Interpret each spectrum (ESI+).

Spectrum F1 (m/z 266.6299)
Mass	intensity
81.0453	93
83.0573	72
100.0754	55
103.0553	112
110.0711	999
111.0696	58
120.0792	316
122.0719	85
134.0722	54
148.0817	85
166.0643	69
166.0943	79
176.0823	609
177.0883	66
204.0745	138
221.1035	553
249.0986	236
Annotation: No confident match or formula. tR 0.6 min.

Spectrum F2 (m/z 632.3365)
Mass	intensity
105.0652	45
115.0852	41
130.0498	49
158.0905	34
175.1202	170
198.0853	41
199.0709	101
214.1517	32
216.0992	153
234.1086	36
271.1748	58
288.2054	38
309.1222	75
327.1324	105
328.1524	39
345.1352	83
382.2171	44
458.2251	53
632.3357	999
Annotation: Low-mass fragments fit 130.0498 C5H8NO3+, 105.0652 C3H9N2O2+. tR 0.9 min.

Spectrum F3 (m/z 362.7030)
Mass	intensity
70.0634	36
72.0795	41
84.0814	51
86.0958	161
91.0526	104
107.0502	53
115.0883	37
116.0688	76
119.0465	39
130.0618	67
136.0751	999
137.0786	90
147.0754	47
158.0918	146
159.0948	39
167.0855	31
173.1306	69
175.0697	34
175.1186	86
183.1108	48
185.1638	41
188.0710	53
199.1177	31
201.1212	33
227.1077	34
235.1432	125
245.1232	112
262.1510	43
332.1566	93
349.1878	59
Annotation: Low-mass fragments fit 158.0918 C6H12N3O2+, 136.0751 C8H10NO+, 86.0958 C5H12N+. tR 2.3 min.

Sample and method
Organism: Acinonyx jubatus
MS platform: maXis
Study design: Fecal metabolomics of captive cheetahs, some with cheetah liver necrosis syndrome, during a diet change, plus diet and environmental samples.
Run details: health: healthy; material: feces
Study: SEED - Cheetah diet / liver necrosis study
